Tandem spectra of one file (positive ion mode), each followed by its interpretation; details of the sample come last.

MsmsSpectrum(id=1, precursor_mz=332.1339, Mz=[108.081,109.082,123.066,124.076,134.059,136.075,152.071,153.074,170.081,314.123,332.135], i=[0.674,0.063,0.047,0.220,0.168,0.171,1.000,0.102,0.063,0.245,0.132], ion=["C7H10N+","","C4H11O4+","C7H10NO+","C8H8NO+ (loss of C6H14O7)","C8H10NO+ (loss of C6H12O7)","C8H10NO2+ (loss of C6H12O6)","","C8H12NO3+ (loss of C6H10O5)","C14H20NO7+ (loss of H2O)","C14H22NO8+ precursor"])
Interpretation: [M+H]+ of C14H21NO8; a weak lead is Pyridoxine + O-Hex, Cc1ncc(COC2OC(CO)C(O)C(O)C2O)c(CO)c1O or something close to it. Class: Pyridines and derivatives. Estimated probability 0.67. Observed at 38 s.
Chance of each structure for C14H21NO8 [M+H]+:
- Pyridoxine + O-Hex, Cc1ncc(COC2OC(CO)C(O)C(O)C2O)c(CO)c1O: 0.24
- Cc1ncc(COCC2OC(O)C(O)C(O)C2O)c(CO)c1O: 0.06
- Cc1ncc(COC2(CO)OC(CO)C(O)C2O)c(CO)c1O: 0.04
- not listed: 0.66

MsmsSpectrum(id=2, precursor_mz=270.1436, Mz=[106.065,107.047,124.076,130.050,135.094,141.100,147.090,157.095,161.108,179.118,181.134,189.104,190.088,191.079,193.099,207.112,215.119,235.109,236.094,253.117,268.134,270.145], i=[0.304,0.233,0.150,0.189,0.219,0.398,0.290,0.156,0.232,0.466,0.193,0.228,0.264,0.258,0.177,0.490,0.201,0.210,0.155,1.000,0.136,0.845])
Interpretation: Formula candidates: C12H20N3O4+ 0.67; C10H21N3NaO4+ 0.09. The first would be C12H19N3O4 as [M+H]+. Under C12H20N3O4+: main product ions: 253.117 C12H17N2O4+, 235.109 C12H15N2O3+, 207.112 C11H15N2O2+, 181.134 C10H17N2O+, 179.118 C10H15N2O+, 161.108 C10H13N2+, 130.050 C5H8NO3+, 124.076 C7H10NO+, 106.065 C7H8N+. Precursor loses NH3 to 253.117, C5H7NO3 to 141.100. Observed at 50 s.

MsmsSpectrum(id=3, precursor_mz=344.1346, Mz=[107.049,119.048,121.064,123.043,127.038,136.075,143.056,144.065,146.060,147.044,148.075,160.075,161.069,165.055,178.085,182.081,194.081,262.106,280.118,281.119,308.113,326.123], i=[0.182,0.304,0.167,0.513,0.114,0.620,0.117,0.114,0.134,0.443,0.836,0.176,0.146,0.577,0.165,0.226,0.195,0.173,1.000,0.149,0.519,0.342], ion=["C7H7O+","C8H7O+","C8H9O+","C7H7O2+","C6H7O3+","C8H10NO+","","C6H10NO3+","C9H8NO+ (loss of C6H14O7)","C9H7O2+ (loss of C6H15NO6)","C9H10NO+ (loss of C6H12O7)","C10H10NO+ (loss of C5H12O7)","","C9H9O3+ (loss of C6H13NO5)","C10H12NO2+ (loss of C5H10O6)","C9H12NO3+ (loss of C6H10O5)","C10H12NO3+ (loss of C5H10O5)","C14H16NO4+ (loss of CH6O4)","C14H18NO5+ (loss of CH2O2 + H2O)","","C15H18NO6+ (loss of 2 H2O)","C15H20NO7+ (loss of H2O)"])
Interpretation: [M+H]+ of C15H21NO8; probably N-Fructosyl tyrosine, O=C(O)C(Cc1ccc(O)cc1)NCC1(O)OC(CO)C(O)C1O or a near isomer. Class: Carboxylic acids and derivatives. Estimated probability 0.81. Observed at 36 s.
Chance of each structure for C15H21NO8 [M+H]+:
- N-(1-deoxy-fructopyranos-1-yl)-tyrosine betaine, O=C(O)C(Cc1ccc(O)cc1)NCC1(O)OCC(O)C(O)C1O: 0.16
- N-Fructosyl tyrosine, O=C(O)C(Cc1ccc(O)cc1)NCC1(O)OC(CO)C(O)C1O: 0.16
- O=C(O)C(Cc1ccc(O)cc1)NCC(=O)C(O)C(O)C(O)CO: 0.04
- not listed: 0.64

MsmsSpectrum(id=4, precursor_mz=322.0769, Mz=[84.045,86.097,130.050,130.086,131.052,132.102,133.104], i=[0.231,0.856,0.793,0.047,0.043,1.000,0.076], ion=["C4H6NO+","C5H12N+","C5H8NO3+ (loss of C6H8O7)","C6H12NO2+ (loss of C5H4O8)","","",""])
Interpretation: Ion C11H16NO10+, likely [M+H]+ of C11H15NO10; structure open. Estimated probability 0.99. Observed at 30 s.
Chance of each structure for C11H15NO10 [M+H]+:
- O=C(O)CCC(NC(=O)CC(O)(CC(=O)O)C(=O)O)C(=O)O: 0.35
- O=C(O)CCC(NC(=O)C(O)(CC(=O)O)CC(=O)O)C(=O)O: 0.11
- NC(CCC(=O)OC(=O)CC(O)(CC(=O)O)C(=O)O)C(=O)O: 0.09
- NC(CCC(=O)OC(CC(=O)O)(CC(=O)O)C(=O)O)C(=O)O: 0.08
- NC(CCC(=O)OC(C(=O)O)C(CC(=O)O)C(=O)O)C(=O)O: 0.07
- not listed: 0.30

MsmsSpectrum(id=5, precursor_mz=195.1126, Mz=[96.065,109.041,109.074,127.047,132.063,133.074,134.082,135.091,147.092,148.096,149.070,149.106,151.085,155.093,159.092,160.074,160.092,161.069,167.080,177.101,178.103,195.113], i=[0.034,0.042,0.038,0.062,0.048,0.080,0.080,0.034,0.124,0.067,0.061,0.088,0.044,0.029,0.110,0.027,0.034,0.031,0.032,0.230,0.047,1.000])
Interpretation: Ion C10H15N2O2+, likely [M+H]+ of C10H14N2O2; structure open. Observed at 41 s.

MsmsSpectrum(id=6, precursor_mz=344.1341, Mz=[99.042,108.080,121.065,123.043,127.039,134.061,135.029,135.062,136.076,146.056,147.039,148.075,149.079,152.056,170.971,194.082,198.112,207.063,208.094,251.000,280.117,342.177], i=[0.155,0.138,0.153,0.127,0.192,0.164,0.174,0.122,0.124,0.149,0.157,1.000,0.178,0.465,0.192,0.311,0.128,0.150,0.158,0.163,0.159,0.157], ion=["","C7H10N+","C8H9O+","C7H7O2+","C6H7O3+","C8H8NO+","C4H7O5+","","C8H10NO+","","","C9H10NO+ (loss of C6H12O7)","","C4H10NO5+ (loss of C11H12O3)","","C10H12NO3+ (loss of C5H10O5)","C10H16NO3+ (loss of C5H6O5)","","","","C14H18NO5+ (loss of CH2O2 + H2O)",""])
Interpretation: Best ion formula, uncertain: C15H22NO8+. Estimated probability 0.83. Observed at 58 s.

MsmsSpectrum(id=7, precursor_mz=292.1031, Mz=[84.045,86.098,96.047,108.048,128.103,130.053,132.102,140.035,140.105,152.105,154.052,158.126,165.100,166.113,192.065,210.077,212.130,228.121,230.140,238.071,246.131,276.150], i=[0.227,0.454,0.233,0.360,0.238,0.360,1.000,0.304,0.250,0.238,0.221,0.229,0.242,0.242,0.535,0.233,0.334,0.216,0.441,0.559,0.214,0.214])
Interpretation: Best ion formula, uncertain: C11H18NO8+. Observed at 32 s.

MsmsSpectrum(id=8, precursor_mz=130.0868, Mz=[70.054,82.067,83.062,84.046,84.060,84.082,85.032,85.053,85.086,130.086], i=[0.062,0.079,0.052,0.185,0.047,1.000,0.097,0.090,0.075,0.114], ion=["","","","","","C5H10N+ (loss of CH2O2)","","","","C6H12NO2+ precursor"])
Interpretation: Ion C6H12NO2+, likely [M+H]+ of C6H11NO2; structure open. This scan alone may not settle the call. Estimated probability 0.91. Observed at 21 s.
Chance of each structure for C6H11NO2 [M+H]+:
- Pipecolic acid, O=C(O)C1CCCCN1: 0.15
- N-Methyl-L-proline, CN1CCCC1C(=O)O: 0.05
- cycloleucine, NC1(C(=O)O)CCCC1: 0.04
- not listed: 0.76

MsmsSpectrum(id=9, precursor_mz=169.0960, Mz=[46.922,84.050,84.964,94.036,95.060,96.068,96.089,100.075,108.049,108.063,109.074,117.054,120.083,121.073,122.084,123.043,123.091,124.092,151.088,152.097,153.148,159.093], i=[0.046,0.072,0.053,0.072,0.173,0.158,0.066,0.049,0.062,0.049,0.106,0.052,0.041,0.113,0.057,0.057,1.000,0.095,0.353,0.044,0.055,0.043], ion=["","","","","C5H7N2+ (loss of C3H6O2)","","","C5H10NO+ (loss of C3H3NO)","","","","","","","","C7H7O2+ (loss of CH6N2)","C7H11N2+ (loss of CH2O2)","","","","",""])
Interpretation: Ion C8H13N2O2+, likely [M+H]+ of C8H12N2O2; structure open. This scan alone may not settle the call. Estimated probability 0.90. Observed at 56 s.

MsmsSpectrum(id=10, precursor_mz=349.1358, Mz=[86.099,114.103,116.069,130.099,132.102,136.061,157.055,158.088,166.121,170.078,171.088,175.119,180.066,184.064,188.089,203.076,235.068,236.049,245.126,274.082,291.112,349.139], i=[0.215,0.180,0.380,0.380,0.246,1.000,0.205,0.198,0.220,0.175,0.177,0.970,0.182,0.177,0.253,0.200,0.329,0.177,0.299,0.233,0.182,0.357], ion=["","C5H12N3+","","","C6H14NO2+","C4H10NO4+","","","","C3H12N3O5+ (loss of C9H9NO3)","C6H11N4O2+ (loss of C6H10O6)","C6H15N4O2+ (loss of C6H6O6)","C9H10NO3+ (loss of C3H11N3O5)","","","C6H11N4O4+ (loss of C6H10O4)","C6H11N4O6+ (loss of C6H10O2)","","","","","C12H21N4O8+ precursor"])
Interpretation: Ion C12H21N4O8+, likely [M+H]+ of C12H20N4O8; structure open. Class: Carboxylic acids and derivatives. This scan alone may not settle the call. Estimated probability 0.84. Observed at 30 s.
Chance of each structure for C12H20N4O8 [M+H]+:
- N=C(N)NCCCC(NC(=O)C(O)(CC(=O)O)CC(=O)O)C(=O)O: 0.21
- N2-(2-Carboxymethyl-2-hydroxysuccinoyl)arginine, COC(=O)C(O)(CC(=O)O)C(=O)NC(CCCNC(=N)N)C(=O)O: 0.05
- not listed: 0.74

MsmsSpectrum(id=11, precursor_mz=268.1644, Mz=[137.105,146.083,158.084,159.094,160.097,161.108,171.092,173.106,187.125,189.105,191.116,195.111,203.118,207.111,213.125,215.119,216.123,225.125,233.128,237.122,251.139,268.164], i=[0.239,0.356,0.252,0.455,0.267,0.645,0.265,1.000,0.726,0.274,0.302,0.244,0.394,0.360,0.287,0.925,0.341,0.349,0.636,0.384,0.466,0.472], ion=["","","","","C7H14NO3+ (loss of C6H8N2)","C10H13N2+ (loss of C3H9NO3)","C11H11N2+ (loss of C2H11NO3)","C11H13N2+ (loss of C2H9NO3)","","","C11H15N2O+ (loss of C2H7NO2)","C10H15N2O2+ (loss of C3H7NO)","C12H15N2O+ (loss of CH7NO2)","","C10H17N2O3+ (loss of C3H5N)","C13H15N2O+ (loss of 2 H2O + NH3)","","C11H17N2O3+ (loss of C2H5N)","C13H17N2O2+ (loss of H2O + NH3)","C12H17N2O3+ (loss of CH5N)","C13H19N2O3+ (loss of NH3)","C13H22N3O3+ precursor"])
Interpretation: Best ion formula, uncertain: C13H22N3O3+. This scan alone may not settle the call. Estimated probability 0.76. Observed at 59 s.

MsmsSpectrum(id=12, precursor_mz=193.0346, Mz=[87.014,94.055,95.072,99.043,109.078,110.080,111.007,115.002,120.040,120.066,123.088,124.043,128.109,129.018,131.066,134.096,135.089,139.000,140.004,159.108,163.122,177.061], i=[0.094,0.068,0.069,0.073,0.088,0.064,1.000,0.092,0.067,0.100,0.097,0.067,0.072,0.191,0.069,0.157,0.139,0.270,0.120,0.082,0.115,0.071], ion=["","","","","","","C5H3O3+ (loss of CH6O4)","C4H3O4+ (loss of C2H6O3)","","","","","","C5H5O4+ (loss of CH2O2 + H2O)","","","","","","","",""])
Interpretation: [M+H]+ of C6H8O7; best candidate, uncertain: Citric acid, O=C(O)CC(O)(CC(=O)O)C(=O)O. Estimated probability 0.58. Observed at 28 s.
Chance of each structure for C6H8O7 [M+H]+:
- Citric acid, O=C(O)CC(O)(CC(=O)O)C(=O)O: 0.58
- not listed: 0.42

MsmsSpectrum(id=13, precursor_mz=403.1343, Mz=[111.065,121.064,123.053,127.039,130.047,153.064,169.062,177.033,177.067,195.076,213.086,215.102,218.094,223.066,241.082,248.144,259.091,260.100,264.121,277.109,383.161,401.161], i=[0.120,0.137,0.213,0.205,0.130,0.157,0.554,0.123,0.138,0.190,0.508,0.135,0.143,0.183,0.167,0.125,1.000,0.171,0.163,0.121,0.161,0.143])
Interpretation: Precursor loses C6H10O5 to 241.082. By mass alone: 111.065 C4H7N4+. Observed at 52 s.

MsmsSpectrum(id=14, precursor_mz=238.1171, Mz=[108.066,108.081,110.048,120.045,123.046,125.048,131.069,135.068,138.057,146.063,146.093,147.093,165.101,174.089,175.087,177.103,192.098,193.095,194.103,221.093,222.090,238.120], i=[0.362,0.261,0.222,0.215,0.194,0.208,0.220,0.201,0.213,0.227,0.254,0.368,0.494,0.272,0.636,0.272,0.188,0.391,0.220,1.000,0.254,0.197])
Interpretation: Formula candidates: C11H16N3O3+ 0.66. The first would be C11H15N3O3 as [M+H]+. Under C11H16N3O3+: fragment formulas: 221.093 C11H13N2O3+, 177.103 C10H13N2O+, 175.087 C10H11N2O+, 174.089 C6H12N3O3+, 165.101 C9H13N2O+, 147.093 C9H11N2+, 146.093 C5H12N3O2+, 120.045 C7H6NO+, 108.081 C7H10N+, 108.066 C3H10NO3+. Precursor loses CH3NO to 193.095. Observed at 53 s.

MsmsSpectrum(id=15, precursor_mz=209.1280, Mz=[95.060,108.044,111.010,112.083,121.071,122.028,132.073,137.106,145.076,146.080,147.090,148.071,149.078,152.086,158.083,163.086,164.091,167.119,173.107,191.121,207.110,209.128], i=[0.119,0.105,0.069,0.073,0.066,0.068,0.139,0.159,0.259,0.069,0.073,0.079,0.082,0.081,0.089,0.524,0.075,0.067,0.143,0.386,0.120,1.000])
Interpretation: Best ion formula, uncertain: C11H17N2O2+. Observed at 56 s.

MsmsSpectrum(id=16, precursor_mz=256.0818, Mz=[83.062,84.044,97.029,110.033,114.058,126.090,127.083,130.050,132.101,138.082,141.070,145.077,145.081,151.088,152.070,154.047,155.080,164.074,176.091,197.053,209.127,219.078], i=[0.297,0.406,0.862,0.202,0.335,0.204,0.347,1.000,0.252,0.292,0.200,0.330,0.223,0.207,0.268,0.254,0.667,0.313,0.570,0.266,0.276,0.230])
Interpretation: Best ion formula, uncertain: C11H14NO6+. Observed at 30 s.

MsmsSpectrum(id=17, precursor_mz=165.0551, Mz=[77.039,78.040,89.037,91.055,92.057,95.049,96.054,102.044,103.050,103.094,104.059,107.052,109.061,119.049,120.053,122.077,123.043,124.046,125.055,146.070,146.102,163.120], i=[0.182,0.056,0.055,0.487,0.208,1.000,0.081,0.088,0.088,0.050,0.066,0.057,0.054,0.626,0.161,0.067,0.637,0.100,0.053,0.112,0.051,0.055], ion=["C6H5+ (loss of C3H4O3)","","","C7H7+ (loss of C2H2O3)","","C6H7O+ (loss of C3H2O2)","","","","","","","","C8H7O+ (loss of CH2O2)","","","C7H7O2+ (loss of C2H2O)","","","","",""])
Interpretation: Ion formula C9H9O3+; adduct and structure open. This scan alone may not settle the call. Estimated probability 0.97. Observed at 36 s.

MsmsSpectrum(id=18, precursor_mz=326.1232, Mz=[84.041,91.057,107.047,119.049,121.062,123.044,136.075,137.080,147.042,148.074,160.075,161.073,163.083,165.055,179.079,182.084,237.117,238.118,262.120,280.117,308.116,310.128], i=[0.228,0.235,0.276,0.443,0.298,0.965,1.000,0.283,0.307,0.463,0.290,0.294,0.290,0.662,0.211,0.373,0.202,0.239,0.197,0.500,0.270,0.406], ion=["","","","C8H7O+","","C7H7O2+","C8H10NO+ (loss of C7H10O6)","","","","C10H10NO+ (loss of C5H10O6)","","","C9H9O3+ (loss of C6H11NO4)","","","","","","C14H18NO5+ (loss of CH2O2)","",""])
Interpretation: Ion C15H20NO7+, likely [M+H]+ of C15H19NO7; structure open. Estimated probability 0.81. Observed at 38 s.

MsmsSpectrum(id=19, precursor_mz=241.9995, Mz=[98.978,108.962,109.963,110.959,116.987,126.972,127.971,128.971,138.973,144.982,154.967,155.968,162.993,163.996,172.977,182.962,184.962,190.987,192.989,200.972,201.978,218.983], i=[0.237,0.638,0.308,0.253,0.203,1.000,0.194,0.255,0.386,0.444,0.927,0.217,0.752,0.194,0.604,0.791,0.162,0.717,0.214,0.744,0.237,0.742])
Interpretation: Likely inorganic or metal-containing ion. Estimated probability 0.80. Observed at 14 s.

MsmsSpectrum(id=20, precursor_mz=348.0708, Mz=[97.029,119.035,136.061,137.059,154.084,175.118,236.057,245.122,261.098,274.083], i=[0.048,0.059,1.000,0.303,0.046,0.205,0.060,0.067,0.041,0.054], ion=["C5H5O2+","C5H3N4+","","","","","","","",""])
Interpretation: [M+H]+ of C10H14N5O7P; a weak lead is adenosine 5'-monophosphate, Nc1ncnc2c1ncn2C1OC(COP(=O)(O)O)C(O)C1O or something close to it. Estimated probability 0.56. Observed at 27 s.
Chance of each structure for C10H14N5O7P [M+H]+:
- 2'-Adenylic acid, Nc1ncnc2c1ncn2C1OC(CO)C(O)C1OP(=O)(O)O: 0.07
- adenosine 5'-monophosphate, Nc1ncnc2c1ncn2C1OC(COP(=O)(O)O)C(O)C1O: 0.04
- 7-(5-O-phosphono-ribofuranosyl)-7H-purin-2-amine, N=c1nc2ncn(C3OC(COP(=O)(O)O)C(O)C3O)c2c[nH]1: 0.03
- not listed: 0.86

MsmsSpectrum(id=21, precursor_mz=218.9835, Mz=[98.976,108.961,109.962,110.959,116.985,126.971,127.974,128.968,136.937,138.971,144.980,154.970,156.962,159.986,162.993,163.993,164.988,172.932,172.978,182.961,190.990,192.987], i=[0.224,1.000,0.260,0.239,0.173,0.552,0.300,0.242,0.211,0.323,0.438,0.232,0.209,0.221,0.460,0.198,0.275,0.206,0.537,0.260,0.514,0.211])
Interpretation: Likely inorganic or metal-containing ion. Estimated probability 0.80. Observed at 14 s.

MsmsSpectrum(id=22, precursor_mz=300.1442, Mz=[91.056,93.069,94.046,97.032,110.065,121.065,122.069,127.036,137.069,150.092,151.085,163.089,165.105,173.097,193.095,194.063,205.096,208.059,221.092,223.114,282.135,283.130], i=[0.124,0.143,0.109,0.086,0.084,1.000,0.139,0.108,0.102,0.171,0.090,0.121,0.090,0.095,0.091,0.090,0.110,0.137,0.101,0.115,0.501,0.135], ion=["","C7H9+","","","","C8H9O+ (loss of C6H13NO5)","","","","C9H12NO+ (loss of C5H10O5)","","","","C12H13O+ (loss of C2H9NO5)","","","","","","","C14H20NO5+ (loss of H2O)",""])
Interpretation: Best ion formula, uncertain: C14H22NO6+. Estimated probability 0.62. Observed at 44 s.

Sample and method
Species: Solanum tuberosum
Acquired on: maXis Impact
Material: potato tuber
Flesh color: Purple
Method: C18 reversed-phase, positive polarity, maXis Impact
Treatment: Fries
Strain: All Blue
Project: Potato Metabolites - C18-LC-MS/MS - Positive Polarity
